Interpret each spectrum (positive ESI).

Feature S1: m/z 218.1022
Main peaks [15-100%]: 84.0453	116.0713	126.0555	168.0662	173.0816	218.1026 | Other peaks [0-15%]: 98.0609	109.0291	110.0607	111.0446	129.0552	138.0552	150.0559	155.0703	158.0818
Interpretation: By mass alone: 173.0816 C8H13O4+, 158.0818 C7H12NO3+, 129.0552 C6H9O3+, 126.0555 C6H8NO2+, 116.0713 C5H10NO2+, 111.0446 C6H7O2+, 110.0607 C6H8NO+, 84.0453 C4H6NO+. Often a marker: 84.0453 (glutamate or glutamine fragment); isomers are possible. tR 170 s.

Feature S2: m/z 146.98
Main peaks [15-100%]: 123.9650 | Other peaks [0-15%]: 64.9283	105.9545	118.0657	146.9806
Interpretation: Likely inorganic or metal-containing ion. tR 272 s.

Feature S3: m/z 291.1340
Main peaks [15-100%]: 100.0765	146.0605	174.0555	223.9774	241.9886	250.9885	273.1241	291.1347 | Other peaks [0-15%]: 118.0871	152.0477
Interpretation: By mass alone: 100.0765 C5H10NO+. tR 316 s.

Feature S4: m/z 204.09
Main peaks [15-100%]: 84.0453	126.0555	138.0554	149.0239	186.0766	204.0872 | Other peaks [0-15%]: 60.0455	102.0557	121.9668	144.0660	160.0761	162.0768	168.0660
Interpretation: By mass alone: 138.0554 C7H8NO2+, 84.0453 C4H6NO+. Often a marker: 84.0453 (glutamate or glutamine fragment); isomers are possible. tR 169 s.

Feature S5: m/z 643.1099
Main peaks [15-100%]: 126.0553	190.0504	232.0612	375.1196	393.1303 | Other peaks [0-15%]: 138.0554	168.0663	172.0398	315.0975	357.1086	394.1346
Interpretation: By mass alone: 168.0663 C8H10NO3+, 138.0554 C7H8NO2+, 126.0553 C6H8NO2+. tR 213 s.

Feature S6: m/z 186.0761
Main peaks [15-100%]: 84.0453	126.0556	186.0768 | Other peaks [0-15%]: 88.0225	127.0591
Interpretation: By mass alone: 126.0556 C6H8NO2+, 84.0453 C4H6NO+. Often a marker: 84.0453 (glutamate or glutamine fragment); isomers are possible. tR 177 s.

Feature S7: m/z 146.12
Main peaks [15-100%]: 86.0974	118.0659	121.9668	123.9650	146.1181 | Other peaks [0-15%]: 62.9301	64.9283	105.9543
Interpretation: By mass alone: 86.0974 C5H12N+. Often a marker: 86.0974 (leucine or isoleucine immonium); isomers are possible. tR 302 s.

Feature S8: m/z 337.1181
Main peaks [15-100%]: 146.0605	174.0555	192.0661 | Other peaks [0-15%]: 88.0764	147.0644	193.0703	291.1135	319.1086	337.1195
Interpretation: Unassigned. tR 389 s.

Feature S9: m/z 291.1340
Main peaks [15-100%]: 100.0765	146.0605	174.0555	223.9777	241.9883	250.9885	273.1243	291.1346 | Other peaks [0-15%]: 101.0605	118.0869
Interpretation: By mass alone: 118.0869 C5H12NO2+, 101.0605 C5H9O2+, 100.0765 C5H10NO+. tR 295 s.

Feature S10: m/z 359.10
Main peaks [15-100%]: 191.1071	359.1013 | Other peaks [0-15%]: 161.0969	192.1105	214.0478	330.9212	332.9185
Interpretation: Not annotated. tR 382 s.

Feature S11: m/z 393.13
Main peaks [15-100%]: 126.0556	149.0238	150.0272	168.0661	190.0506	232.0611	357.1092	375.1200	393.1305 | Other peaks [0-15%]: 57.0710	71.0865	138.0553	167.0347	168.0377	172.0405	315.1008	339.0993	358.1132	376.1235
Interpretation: By mass alone: 168.0661 C8H10NO3+, 138.0553 C7H8NO2+, 126.0556 C6H8NO2+. tR 269 s.

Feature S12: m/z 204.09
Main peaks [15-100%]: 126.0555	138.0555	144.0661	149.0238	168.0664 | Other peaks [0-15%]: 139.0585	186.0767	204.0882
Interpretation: By mass alone: 138.0555 C7H8NO2+. tR 279 s.

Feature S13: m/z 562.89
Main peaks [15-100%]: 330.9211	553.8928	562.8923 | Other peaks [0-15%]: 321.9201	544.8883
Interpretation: Likely inorganic or metal-containing ion. tR 193 s.

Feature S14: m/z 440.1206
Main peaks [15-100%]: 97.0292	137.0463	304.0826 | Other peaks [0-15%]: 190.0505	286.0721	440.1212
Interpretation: By mass alone: 137.0463 C5H5N4O+, 97.0292 C5H5O2+. tR 294 s.

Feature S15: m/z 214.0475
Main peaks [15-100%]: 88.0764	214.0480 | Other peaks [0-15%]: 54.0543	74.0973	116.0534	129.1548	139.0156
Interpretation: By mass alone: 88.0764 C4H10NO+, 74.0973 C4H12N+. tR 397 s.

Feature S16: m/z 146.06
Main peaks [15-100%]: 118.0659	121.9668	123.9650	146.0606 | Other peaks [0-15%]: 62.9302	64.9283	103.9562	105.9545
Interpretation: By mass alone: 118.0659 C8H8N+. tR 325 s.

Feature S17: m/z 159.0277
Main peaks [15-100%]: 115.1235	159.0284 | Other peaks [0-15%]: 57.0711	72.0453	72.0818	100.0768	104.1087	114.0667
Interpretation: Unknown. tR 314 s.

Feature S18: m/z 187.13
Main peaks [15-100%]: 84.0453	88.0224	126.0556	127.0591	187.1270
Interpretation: Unknown. tR 175 s.

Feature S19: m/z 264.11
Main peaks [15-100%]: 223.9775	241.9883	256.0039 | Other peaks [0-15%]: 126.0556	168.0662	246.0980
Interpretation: By mass alone: 126.0556 C6H8NO2+. tR 162 s.

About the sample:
Mass spectrometer: Q Exactive
Preparation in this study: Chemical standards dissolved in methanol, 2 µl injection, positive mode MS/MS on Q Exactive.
Run details: method: positive mode MS/MS, Q Exactive, 2 µl injection; extract: methanol; material: chemical standards of root exudate compounds; run type: standard
Data set: Library of exudate compounds
Tags: Exudates, compounds, LCMS
